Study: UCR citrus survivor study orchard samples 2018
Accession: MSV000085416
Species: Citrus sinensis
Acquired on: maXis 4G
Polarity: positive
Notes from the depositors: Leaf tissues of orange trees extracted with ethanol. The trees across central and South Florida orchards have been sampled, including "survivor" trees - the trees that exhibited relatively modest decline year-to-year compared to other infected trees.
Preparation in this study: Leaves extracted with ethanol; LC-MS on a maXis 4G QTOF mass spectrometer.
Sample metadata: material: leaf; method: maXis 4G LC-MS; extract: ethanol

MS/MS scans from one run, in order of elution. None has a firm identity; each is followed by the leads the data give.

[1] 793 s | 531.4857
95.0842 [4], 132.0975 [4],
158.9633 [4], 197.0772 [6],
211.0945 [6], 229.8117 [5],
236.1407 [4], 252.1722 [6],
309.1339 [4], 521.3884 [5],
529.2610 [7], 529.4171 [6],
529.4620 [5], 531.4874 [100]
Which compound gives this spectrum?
Ion formula C32H64N2NaO2+; adduct and structure open. This ion alone may not settle the call.

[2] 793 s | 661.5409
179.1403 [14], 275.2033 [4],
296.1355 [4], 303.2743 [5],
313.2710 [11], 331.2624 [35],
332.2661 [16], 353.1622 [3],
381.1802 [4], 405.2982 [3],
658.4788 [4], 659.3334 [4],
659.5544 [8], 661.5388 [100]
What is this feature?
Best ion formula, uncertain: C41H73O6+. A better scan would help confirm this.

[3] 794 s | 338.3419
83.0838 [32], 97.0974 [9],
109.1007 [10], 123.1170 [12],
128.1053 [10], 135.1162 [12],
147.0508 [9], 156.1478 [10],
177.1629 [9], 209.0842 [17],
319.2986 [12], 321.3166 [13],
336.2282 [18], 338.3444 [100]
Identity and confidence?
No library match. No formula scored well. Neutral losses: NH3 to 321.3166. Low-mass fragments fit 123.1170 C9H15+, 109.1007 C8H13+.

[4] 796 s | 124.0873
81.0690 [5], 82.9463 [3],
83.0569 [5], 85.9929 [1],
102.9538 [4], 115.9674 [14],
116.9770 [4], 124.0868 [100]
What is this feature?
Best ion formula, uncertain: C6H10N3+.

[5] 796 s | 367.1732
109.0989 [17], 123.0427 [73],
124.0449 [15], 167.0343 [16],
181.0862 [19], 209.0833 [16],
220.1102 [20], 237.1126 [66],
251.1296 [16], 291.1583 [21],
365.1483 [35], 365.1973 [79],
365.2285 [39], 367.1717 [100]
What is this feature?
Best ion formula, uncertain: C17H28NaO7+. The call may need more than this one scan.

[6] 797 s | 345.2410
81.0300 [88], 125.0579 [70] <C5H10NaO2+>,
147.1176 [14] <C11H15+>, 163.1479 [17] <C12H19+>,
179.0663 [11], 203.1834 [16],
211.1694 [11] <C13H23O2+>, 213.1323 [12],
238.0929 [12], 243.1737 [100] <C17H23O+>,
244.1748 [18], 262.1928 [11] <C17H26O2+•>,
343.1762 [14], 345.2386 [34] <precursor>
Which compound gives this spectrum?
Best ion formula, uncertain: C20H34NaO3+. A better scan would help confirm this. Estimated probability 0.79.

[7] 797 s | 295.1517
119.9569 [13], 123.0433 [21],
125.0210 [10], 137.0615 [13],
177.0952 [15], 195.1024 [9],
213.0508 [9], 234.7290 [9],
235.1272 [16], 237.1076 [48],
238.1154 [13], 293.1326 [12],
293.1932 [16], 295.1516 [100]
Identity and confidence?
Best ion formula, uncertain: C14H24NaO5+. A better scan would help confirm this.

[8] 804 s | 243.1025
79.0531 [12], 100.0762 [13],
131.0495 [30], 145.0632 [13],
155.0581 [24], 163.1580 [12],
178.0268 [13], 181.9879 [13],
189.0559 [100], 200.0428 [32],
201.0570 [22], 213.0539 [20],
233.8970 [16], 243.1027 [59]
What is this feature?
Ion formula C15H15O3+; adduct and structure open. A better scan would help confirm this.

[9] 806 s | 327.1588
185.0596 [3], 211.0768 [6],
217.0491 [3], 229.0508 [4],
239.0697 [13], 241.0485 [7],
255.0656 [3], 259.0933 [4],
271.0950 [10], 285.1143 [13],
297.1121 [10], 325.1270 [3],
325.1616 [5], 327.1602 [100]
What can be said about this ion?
Ion formula C20H23O4+; adduct and structure open. A better scan would help confirm this.

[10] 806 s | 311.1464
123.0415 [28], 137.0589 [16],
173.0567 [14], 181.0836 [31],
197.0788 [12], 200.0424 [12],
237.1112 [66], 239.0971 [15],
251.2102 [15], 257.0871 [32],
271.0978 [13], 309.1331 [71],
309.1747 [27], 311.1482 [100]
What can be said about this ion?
Best ion formula, uncertain: C14H24NaO6+. A better scan would help confirm this.

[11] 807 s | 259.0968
177.0532 [1], 189.0554 [6] <C11H9O3+>,
201.0567 [2], 203.0702 [2] <C12H11O3+>,
205.0508 [5], 213.0549 [3] <C13H9O3+>,
217.0501 [6] <C12H9O4+>, 227.0707 [4] <C14H11O3+>,
229.0487 [15], 230.0547 [2],
231.1053 [1], 243.0663 [4] <C14H11O4+>,
244.0727 [5] <C14H12O4+•>, 259.0970 [100] <precursor>
Best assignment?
C15H15O4+; most likely C15H14O4 as [M+H]+. No structure assigned. Estimated probability 0.90.
Ranked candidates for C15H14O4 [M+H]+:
  Xanthoxyletin, COc1c2c(cc3oc(=O)ccc13)OC(C)(C)C=C2: 24%
  5-Methoxyseselin, COc1cc2c(c3oc(=O)ccc13)C=CC(C)(C)O2: 7%
  not listed: 69%

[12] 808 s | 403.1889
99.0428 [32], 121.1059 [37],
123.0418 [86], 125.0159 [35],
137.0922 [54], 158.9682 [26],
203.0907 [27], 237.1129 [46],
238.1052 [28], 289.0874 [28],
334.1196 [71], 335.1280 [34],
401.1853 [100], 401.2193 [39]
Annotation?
Best ion formula, uncertain: C24H28NaO4+.

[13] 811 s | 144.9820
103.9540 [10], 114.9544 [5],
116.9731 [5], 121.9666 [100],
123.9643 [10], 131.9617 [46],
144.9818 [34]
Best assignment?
Reads as inorganic or metal-containing ion. Estimated probability 0.80.

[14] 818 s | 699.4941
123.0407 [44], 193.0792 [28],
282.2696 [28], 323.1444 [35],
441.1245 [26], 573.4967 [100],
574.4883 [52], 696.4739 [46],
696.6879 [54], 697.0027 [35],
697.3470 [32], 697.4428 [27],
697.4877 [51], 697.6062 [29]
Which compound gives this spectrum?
Best ion formula, uncertain: C39H72O8P+. A better scan would help confirm this. Some main peaks are unassigned, so the spectrum may be mixed.

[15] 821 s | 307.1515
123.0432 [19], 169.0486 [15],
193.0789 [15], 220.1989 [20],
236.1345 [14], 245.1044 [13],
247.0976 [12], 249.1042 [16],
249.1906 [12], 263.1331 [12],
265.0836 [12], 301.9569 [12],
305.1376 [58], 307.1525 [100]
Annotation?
Best ion formula, uncertain: C15H24NaO5+. The call may need more than this one scan.

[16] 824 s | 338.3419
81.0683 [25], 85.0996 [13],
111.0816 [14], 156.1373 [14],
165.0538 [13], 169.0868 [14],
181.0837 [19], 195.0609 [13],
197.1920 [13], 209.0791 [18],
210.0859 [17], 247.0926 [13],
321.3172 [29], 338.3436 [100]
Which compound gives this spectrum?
Best ion formula, uncertain: C22H44NO+.

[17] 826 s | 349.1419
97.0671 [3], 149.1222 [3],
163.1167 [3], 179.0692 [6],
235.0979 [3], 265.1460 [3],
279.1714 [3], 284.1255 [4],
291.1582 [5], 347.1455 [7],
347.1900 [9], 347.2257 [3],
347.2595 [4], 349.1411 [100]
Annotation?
Best ion formula, uncertain: C20H22NaO4+. This ion alone may not settle the call.

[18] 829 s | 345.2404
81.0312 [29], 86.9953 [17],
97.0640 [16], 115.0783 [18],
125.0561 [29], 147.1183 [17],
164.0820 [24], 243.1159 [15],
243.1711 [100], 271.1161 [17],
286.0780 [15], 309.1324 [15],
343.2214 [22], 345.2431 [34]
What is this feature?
Best ion formula, uncertain: C20H34NaO3+. A better scan would help confirm this.

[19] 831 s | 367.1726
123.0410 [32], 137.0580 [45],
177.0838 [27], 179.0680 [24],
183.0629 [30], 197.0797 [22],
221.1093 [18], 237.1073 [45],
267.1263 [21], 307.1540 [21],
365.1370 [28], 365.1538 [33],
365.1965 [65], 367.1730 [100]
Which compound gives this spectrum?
Best ion formula, uncertain: C17H28NaO7+. The call may need more than this one scan.

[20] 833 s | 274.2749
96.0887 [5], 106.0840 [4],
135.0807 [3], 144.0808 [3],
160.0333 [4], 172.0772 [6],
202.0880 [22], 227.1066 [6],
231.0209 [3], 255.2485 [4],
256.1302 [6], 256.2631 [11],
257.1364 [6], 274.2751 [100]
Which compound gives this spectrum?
Ion formula C16H36NO2+; adduct and structure open. A better scan would help confirm this.

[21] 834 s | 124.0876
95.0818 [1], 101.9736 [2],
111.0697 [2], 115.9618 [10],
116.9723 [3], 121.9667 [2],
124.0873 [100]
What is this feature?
Best ion formula, uncertain: C6H10N3+. A better scan would help confirm this.

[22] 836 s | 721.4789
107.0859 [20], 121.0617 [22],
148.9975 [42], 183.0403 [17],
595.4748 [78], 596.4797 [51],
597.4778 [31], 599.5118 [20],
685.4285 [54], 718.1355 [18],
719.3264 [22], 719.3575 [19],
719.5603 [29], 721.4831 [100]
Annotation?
Best ion formula, uncertain: C41H70O8P+. A better scan would help confirm this.

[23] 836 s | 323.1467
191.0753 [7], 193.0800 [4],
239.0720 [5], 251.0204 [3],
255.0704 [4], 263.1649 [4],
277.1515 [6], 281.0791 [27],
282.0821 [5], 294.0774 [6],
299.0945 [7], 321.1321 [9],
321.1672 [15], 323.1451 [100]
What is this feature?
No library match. No formula scored well.

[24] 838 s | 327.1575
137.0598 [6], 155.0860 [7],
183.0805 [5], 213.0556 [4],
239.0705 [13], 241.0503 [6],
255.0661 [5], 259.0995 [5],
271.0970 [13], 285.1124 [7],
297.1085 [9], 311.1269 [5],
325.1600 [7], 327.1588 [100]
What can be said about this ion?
Best ion formula, uncertain: C18H24NaO4+. A better scan would help confirm this.

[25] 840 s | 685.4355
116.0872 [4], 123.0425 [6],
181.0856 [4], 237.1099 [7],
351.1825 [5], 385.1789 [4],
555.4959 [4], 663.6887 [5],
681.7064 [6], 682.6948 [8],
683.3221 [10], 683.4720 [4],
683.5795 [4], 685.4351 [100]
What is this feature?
Ion formula C42H63NaO4P+; adduct and structure open. This ion alone may not settle the call.

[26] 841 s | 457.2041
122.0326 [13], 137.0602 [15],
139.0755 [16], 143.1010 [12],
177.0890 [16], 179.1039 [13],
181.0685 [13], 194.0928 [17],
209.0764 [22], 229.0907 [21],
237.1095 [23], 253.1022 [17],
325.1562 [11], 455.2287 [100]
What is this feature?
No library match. No formula scored well. Low-mass fragments fit 137.0602 C8H9O2+.

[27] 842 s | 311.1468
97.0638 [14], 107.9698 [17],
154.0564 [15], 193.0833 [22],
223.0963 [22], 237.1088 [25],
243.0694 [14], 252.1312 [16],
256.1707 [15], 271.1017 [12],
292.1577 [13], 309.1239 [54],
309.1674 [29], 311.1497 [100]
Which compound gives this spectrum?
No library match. No formula scored well.

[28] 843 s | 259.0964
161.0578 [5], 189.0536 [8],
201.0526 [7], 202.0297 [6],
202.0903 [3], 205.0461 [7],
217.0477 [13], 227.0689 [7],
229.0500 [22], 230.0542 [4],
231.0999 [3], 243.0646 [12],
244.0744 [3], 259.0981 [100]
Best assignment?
Ion formula C15H15O4+; adduct and structure open. A better scan would help confirm this.

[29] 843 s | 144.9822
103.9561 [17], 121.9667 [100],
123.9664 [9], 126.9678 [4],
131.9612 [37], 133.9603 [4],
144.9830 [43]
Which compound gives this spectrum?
Reads as inorganic or metal-containing ion. Estimated probability 0.80.
